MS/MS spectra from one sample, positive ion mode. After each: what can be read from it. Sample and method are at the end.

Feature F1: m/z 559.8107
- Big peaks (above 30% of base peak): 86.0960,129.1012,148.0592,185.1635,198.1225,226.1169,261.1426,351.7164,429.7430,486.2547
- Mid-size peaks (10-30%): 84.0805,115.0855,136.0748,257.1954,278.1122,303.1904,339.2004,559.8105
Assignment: Low-mass fragments fit 115.0855 C5H11N2O+, 86.0960 C5H12N+, 84.0805 C5H10N+. Elutes at 3.3 min.

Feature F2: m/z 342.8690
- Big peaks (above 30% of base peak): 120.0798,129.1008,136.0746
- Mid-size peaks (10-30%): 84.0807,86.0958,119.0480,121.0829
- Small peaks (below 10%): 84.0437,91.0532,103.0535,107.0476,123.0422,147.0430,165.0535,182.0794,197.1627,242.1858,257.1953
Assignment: Low-mass fragments fit 120.0798 C8H10N+, 103.0535 C8H7+, 91.0532 C7H7+, 86.0958 C5H12N+, 84.0807 C5H10N+, 84.0437 C4H6NO+. Elutes at 3.3 min.

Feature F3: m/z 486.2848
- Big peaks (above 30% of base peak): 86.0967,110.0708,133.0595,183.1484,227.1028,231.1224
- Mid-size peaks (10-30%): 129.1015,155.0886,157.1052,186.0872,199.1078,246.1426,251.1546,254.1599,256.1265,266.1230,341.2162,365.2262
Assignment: Low-mass fragments fit 110.0708 C5H8N3+, 86.0967 C5H12N+. Elutes at 3.3 min.

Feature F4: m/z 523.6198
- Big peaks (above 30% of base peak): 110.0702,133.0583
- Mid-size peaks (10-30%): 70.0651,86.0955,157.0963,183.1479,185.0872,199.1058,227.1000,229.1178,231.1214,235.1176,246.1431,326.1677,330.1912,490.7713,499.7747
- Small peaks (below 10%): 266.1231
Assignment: Low-mass fragments fit 110.0702 C5H8N3+, 86.0955 C5H12N+, 70.0651 C4H8N+. Elutes at 3.3 min.

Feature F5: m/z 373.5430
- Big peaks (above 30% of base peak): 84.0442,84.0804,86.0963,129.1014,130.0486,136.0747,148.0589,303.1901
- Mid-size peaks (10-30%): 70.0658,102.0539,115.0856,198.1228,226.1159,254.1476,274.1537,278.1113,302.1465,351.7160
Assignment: Low-mass fragments fit 115.0856 C5H11N2O+, 102.0539 C4H8NO2+, 86.0963 C5H12N+, 84.0804 C5H10N+, 84.0442 C4H6NO+, 70.0658 C4H8N+. Elutes at 3.4 min.

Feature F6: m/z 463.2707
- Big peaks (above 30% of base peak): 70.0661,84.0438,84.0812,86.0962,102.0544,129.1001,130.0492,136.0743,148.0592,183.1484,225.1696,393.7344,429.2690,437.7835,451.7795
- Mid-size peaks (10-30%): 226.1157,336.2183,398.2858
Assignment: Low-mass fragments fit 130.0492 C5H8NO3+, 102.0544 C4H8NO2+, 86.0962 C5H12N+, 84.0812 C5H10N+, 84.0438 C4H6NO+. Elutes at 3.4 min.

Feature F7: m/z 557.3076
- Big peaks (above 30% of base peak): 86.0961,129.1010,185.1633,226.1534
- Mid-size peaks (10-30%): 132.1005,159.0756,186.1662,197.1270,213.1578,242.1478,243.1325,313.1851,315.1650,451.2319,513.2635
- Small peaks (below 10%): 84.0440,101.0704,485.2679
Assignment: Low-mass fragments fit 159.0756 C6H11N2O3+, 101.0704 C4H9N2O+, 86.0961 C5H12N+, 84.0440 C4H6NO+. Elutes at 3.4 min.

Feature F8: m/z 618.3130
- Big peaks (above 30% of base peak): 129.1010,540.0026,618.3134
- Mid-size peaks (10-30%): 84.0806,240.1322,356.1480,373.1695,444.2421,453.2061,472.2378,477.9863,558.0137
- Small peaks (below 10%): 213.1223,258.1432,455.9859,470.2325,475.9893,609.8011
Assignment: Low-mass fragments fit 84.0806 C5H10N+. Elutes at 3.4 min.

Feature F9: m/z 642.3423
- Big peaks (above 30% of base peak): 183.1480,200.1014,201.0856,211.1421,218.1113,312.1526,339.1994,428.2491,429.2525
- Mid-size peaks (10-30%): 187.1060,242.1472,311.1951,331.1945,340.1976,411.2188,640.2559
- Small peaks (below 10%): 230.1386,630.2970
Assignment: Unassigned. Elutes at 3.4 min.

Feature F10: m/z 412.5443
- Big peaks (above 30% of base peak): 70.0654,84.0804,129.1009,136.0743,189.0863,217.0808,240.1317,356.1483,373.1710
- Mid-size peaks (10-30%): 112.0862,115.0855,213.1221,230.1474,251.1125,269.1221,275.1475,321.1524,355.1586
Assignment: Low-mass fragments fit 115.0855 C5H11N2O+, 112.0862 C5H10N3+, 84.0804 C5H10N+, 70.0654 C4H8N+. Elutes at 3.4 min.

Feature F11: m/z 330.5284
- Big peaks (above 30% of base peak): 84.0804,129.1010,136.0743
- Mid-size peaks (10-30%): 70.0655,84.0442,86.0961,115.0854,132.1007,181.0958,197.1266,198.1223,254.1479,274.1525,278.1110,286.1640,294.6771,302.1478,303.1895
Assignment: Low-mass fragments fit 115.0854 C5H11N2O+, 86.0961 C5H12N+, 84.0804 C5H10N+, 84.0442 C4H6NO+, 70.0655 C4H8N+. Elutes at 3.4 min.

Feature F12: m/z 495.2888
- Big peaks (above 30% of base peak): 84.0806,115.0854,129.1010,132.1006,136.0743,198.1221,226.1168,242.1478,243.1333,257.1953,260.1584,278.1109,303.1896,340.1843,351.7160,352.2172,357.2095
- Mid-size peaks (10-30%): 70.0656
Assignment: Low-mass fragments fit 115.0854 C5H11N2O+, 84.0806 C5H10N+, 70.0656 C4H8N+. Elutes at 3.4 min.

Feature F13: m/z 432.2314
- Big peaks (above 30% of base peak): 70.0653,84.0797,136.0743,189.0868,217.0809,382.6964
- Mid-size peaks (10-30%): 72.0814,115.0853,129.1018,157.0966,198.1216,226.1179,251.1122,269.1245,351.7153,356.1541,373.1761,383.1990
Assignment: Low-mass fragments fit 84.0797 C5H10N+, 72.0814 C4H10N+, 70.0653 C4H8N+. Elutes at 3.4 min.

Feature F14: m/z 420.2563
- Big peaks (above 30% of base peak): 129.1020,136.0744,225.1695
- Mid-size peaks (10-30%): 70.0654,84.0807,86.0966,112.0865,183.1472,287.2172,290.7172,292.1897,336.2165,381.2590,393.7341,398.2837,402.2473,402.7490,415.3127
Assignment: Low-mass fragments fit 112.0865 C5H10N3+, 86.0966 C5H12N+, 84.0807 C5H10N+, 70.0654 C4H8N+. Elutes at 3.5 min.

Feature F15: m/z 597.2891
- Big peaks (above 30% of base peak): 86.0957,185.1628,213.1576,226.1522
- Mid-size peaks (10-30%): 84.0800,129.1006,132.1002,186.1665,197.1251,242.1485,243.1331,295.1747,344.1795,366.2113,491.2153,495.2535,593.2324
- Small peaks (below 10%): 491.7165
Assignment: Low-mass fragments fit 86.0957 C5H12N+, 84.0800 C5H10N+. Elutes at 3.5 min.

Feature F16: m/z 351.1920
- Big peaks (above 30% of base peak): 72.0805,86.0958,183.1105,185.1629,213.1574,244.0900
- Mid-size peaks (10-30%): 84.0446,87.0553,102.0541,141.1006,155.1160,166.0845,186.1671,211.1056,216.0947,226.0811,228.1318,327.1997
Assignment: Low-mass fragments fit 102.0541 C4H8NO2+, 87.0553 C3H7N2O+, 86.0958 C5H12N+, 84.0446 C4H6NO+, 72.0805 C4H10N+. Elutes at 3.5 min.

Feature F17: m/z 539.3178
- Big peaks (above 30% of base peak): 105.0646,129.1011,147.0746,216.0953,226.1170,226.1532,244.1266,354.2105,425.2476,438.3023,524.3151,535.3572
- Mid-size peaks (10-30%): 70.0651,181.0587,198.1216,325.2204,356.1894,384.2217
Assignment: Low-mass fragments fit 105.0646 C3H9N2O2+, 70.0651 C4H8N+. Elutes at 3.5 min.

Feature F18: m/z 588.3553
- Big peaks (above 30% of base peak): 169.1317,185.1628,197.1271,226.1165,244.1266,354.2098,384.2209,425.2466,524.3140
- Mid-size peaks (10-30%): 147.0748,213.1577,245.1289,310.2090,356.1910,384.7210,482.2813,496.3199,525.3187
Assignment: Not annotated. Elutes at 3.6 min.

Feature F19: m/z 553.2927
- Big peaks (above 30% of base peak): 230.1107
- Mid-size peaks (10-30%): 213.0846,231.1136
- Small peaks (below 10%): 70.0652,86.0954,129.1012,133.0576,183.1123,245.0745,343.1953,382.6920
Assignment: Low-mass fragments fit 86.0954 C5H12N+, 70.0652 C4H8N+. Elutes at 3.6 min.

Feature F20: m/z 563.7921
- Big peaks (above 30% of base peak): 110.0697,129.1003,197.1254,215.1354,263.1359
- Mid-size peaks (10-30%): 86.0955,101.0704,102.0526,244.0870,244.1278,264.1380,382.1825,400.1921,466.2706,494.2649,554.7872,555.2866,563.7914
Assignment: Low-mass fragments fit 101.0704 C4H9N2O+, 86.0955 C5H12N+. Elutes at 3.7 min.

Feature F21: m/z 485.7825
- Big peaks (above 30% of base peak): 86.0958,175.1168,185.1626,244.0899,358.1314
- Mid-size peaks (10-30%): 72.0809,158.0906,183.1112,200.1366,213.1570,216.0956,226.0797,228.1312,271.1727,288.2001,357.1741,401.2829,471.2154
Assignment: Low-mass fragments fit 86.0958 C5H12N+, 72.0809 C4H10N+. Elutes at 3.7 min.

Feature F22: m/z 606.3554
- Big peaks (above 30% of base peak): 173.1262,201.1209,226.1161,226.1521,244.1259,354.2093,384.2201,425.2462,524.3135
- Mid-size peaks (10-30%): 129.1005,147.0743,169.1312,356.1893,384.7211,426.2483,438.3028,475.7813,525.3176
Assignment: Not annotated. Elutes at 3.7 min.

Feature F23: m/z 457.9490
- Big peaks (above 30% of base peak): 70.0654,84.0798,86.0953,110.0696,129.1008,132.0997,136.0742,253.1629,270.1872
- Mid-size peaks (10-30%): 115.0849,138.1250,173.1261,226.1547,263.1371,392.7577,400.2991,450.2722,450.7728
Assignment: Low-mass fragments fit 86.0953 C5H12N+, 84.0798 C5H10N+, 70.0654 C4H8N+. Elutes at 3.7 min.

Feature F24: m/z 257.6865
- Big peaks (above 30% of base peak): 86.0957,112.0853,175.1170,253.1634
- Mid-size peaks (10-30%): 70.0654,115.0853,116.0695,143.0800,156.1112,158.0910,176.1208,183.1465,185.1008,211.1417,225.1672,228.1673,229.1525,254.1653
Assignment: Unassigned. Elutes at 3.7 min.

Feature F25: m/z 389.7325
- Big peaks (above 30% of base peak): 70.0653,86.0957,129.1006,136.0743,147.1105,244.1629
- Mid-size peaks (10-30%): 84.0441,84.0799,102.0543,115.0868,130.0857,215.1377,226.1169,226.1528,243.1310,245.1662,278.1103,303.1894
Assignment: Low-mass fragments fit 115.0868 C5H11N2O+, 102.0543 C4H8NO2+, 86.0957 C5H12N+, 84.0799 C5H10N+, 84.0441 C4H6NO+, 70.0653 C4H8N+. Elutes at 3.7 min.

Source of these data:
Source given for the study: food fermentation metagenome
Instrument: maXis
Preparation in this study: Standard ethanol extraction; C18 reversed-phase UHPLC on a Bruker maXis Impact, positive polarity LC-MS/MS.
Sample metadata: method: C18 RP-UHPLC, positive, maXis Impact; food category: Cheese_blend_of_milks_semi_hard_or_soft; material: feta cheese; extract: ethanol
Dataset: GFOP - Food - Plate7 cheese
Keywords: Global FoodOmics Food cheese untargeted
MassIVE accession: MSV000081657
